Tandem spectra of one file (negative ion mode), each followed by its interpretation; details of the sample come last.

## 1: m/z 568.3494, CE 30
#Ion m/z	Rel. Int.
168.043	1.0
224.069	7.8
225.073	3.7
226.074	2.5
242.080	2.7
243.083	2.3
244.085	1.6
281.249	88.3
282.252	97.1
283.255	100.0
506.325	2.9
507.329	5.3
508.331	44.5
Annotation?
Tentatively the lipid LPC 18:1 (C26H52NO7P, [M+HCOO]-). What was isolated is the M+2 isotope of that ion. Estimated probability 0.63. RT 3.7 min.

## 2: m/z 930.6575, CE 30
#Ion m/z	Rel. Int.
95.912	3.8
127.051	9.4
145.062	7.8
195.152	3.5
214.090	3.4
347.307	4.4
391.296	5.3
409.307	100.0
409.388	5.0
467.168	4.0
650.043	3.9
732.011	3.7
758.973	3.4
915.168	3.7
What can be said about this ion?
Unassigned. RT 3.7 min.

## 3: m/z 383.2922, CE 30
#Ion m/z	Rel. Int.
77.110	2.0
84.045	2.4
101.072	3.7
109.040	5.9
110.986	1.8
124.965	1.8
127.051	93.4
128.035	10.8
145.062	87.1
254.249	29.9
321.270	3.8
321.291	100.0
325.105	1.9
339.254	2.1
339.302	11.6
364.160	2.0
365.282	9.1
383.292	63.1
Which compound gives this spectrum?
[M-H]- of C21H40N2O4; probably Gln-C16:0, CCCCCCCCCCCCCCCC(=O)NC(CCC(N)=O)C(=O)O or a near isomer. Likely class: Carboxylic acids and derivatives. Estimated probability 0.86. RT 3.7 min.
Candidates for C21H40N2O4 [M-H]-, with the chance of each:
Gln-C16:0, CCCCCCCCCCCCCCCC(=O)NC(CCC(N)=O)C(=O)O, p=86%
other, p=14%
Annotated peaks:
109.040 C5H5N2O-
127.051 C5H7N2O2-
128.035 C5H6NO3-
145.062 C5H9N2O3-
254.249 C16H32NO- (C5H7NO3 lost)
321.291 C20H37N2O- (CH2O3 lost)
339.302 C20H39N2O2- (CO2 lost)
365.282 C21H37N2O3- (H2O lost)
383.292 precursor

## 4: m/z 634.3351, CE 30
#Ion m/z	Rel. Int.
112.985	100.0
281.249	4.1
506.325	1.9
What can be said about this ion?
Ion formula probably C28H54NNaO11P-. This ion alone may not settle the call. Estimated probability 0.51. RT 3.7 min.
Annotated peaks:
112.985 C2H2NaO4-
281.249 C18H33O2-

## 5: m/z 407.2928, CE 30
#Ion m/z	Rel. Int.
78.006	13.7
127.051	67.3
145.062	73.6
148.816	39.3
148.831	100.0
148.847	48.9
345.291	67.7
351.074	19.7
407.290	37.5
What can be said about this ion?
Ion formula probably C23H39N2O4-. RT 3.7 min.

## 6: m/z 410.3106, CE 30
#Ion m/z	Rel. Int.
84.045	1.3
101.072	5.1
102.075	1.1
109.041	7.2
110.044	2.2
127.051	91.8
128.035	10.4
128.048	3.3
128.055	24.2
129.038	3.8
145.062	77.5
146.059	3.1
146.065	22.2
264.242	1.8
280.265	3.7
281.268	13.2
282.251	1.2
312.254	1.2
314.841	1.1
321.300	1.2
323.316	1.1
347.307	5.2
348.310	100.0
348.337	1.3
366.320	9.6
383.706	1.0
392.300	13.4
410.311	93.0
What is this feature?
Composition C23H41N2O4-; not identified further. Likely class: Carboxylic acids and derivatives. What was isolated is the M+1 isotope of that ion. Estimated probability 0.97. RT 3.8 min.

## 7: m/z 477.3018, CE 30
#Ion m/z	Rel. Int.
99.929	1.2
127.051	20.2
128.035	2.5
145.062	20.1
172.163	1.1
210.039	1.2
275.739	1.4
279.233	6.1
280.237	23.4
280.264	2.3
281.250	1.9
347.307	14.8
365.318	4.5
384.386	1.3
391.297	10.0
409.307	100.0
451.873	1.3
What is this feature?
Unknown. RT 3.7 min.

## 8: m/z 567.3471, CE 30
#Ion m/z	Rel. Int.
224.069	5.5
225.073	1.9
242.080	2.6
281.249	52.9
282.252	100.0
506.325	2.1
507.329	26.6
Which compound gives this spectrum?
Ion formula probably C27H53NO9P-. What was isolated is the M+1 isotope of that ion. RT 3.7 min.

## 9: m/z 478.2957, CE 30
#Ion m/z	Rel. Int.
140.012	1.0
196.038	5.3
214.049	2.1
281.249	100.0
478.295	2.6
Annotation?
Tentatively the lipid LPE 18:1 (C23H46NO7P, [M-H]-). Estimated probability 0.56. RT 3.7 min.
Annotated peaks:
196.038 C5H11NO5P-
281.249 C18H33O2- (C5H12NO5P lost)
478.295 precursor

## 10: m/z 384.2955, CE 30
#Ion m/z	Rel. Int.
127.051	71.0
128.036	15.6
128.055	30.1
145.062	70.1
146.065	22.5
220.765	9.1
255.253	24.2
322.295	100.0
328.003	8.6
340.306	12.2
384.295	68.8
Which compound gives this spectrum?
Composition C21H39N2O4-; not identified further. What was isolated is the M+1 isotope of that ion. RT 3.7 min.

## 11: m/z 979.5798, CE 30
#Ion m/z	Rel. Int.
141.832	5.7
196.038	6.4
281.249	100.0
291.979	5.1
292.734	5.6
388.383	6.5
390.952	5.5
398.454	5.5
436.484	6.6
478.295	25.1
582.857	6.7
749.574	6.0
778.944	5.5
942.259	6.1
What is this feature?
Ion formula probably C46H90N2NaO14P2-. This ion alone may not settle the call. Estimated probability 0.82. RT 3.7 min.
Annotated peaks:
281.249 C18H33O2-

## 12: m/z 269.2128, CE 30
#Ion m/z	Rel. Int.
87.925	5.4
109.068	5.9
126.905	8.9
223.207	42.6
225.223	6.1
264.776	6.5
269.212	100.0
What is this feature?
Composition C16H29O3-; not identified further. This scan alone may not settle the call. Estimated probability 0.96. RT 3.7 min.
Annotated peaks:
223.207 C15H27O- (CH2O2 lost)
225.223 C15H29O- (CO2 lost)
269.212 precursor

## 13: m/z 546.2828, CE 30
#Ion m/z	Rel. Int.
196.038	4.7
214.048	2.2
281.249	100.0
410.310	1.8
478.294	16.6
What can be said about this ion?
Tentatively the lipid LPE 18:1 (C23H46NO7P, [M-H+HCOONa]-). This ion alone may not settle the call. Estimated probability 0.52. RT 3.7 min.
Annotated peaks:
281.249 C18H33O2-

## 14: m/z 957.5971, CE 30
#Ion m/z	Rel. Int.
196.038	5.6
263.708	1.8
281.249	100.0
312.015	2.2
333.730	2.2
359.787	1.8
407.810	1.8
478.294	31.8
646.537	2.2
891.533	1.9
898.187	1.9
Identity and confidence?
Ion formula probably C46H91N2O14P2-. Likely class: Glycerophospholipids. Estimated probability 0.83. RT 3.7 min.
Annotated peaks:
196.038 C5H11NO5P-
281.249 C18H33O2-

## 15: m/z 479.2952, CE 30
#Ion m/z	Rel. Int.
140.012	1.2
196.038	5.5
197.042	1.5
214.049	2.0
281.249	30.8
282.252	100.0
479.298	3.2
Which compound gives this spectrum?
Composition C23H45NO7P-; not identified further. What was isolated is the M+1 isotope of that ion. RT 3.7 min.

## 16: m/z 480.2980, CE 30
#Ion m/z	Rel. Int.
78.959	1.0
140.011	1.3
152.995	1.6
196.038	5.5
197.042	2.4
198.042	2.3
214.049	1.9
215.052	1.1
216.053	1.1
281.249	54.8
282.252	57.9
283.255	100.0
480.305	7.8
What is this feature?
Probably LPE 18:1, C23H46NO7P, as [M-H]-. What was isolated is the M+2 isotope of that ion. Estimated probability 0.89. RT 3.7 min.

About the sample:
Organism: Helicoverpa armigera
MS platform: Thermo Fusion Tribrid Orbitrap
Sample metadata: method: negative mode; treatment: artificial diet with rCanPI-7 protease inhibitor; material: whole larvae; medium: artificial diet; time: late response (48 h); sample source: Late
Project: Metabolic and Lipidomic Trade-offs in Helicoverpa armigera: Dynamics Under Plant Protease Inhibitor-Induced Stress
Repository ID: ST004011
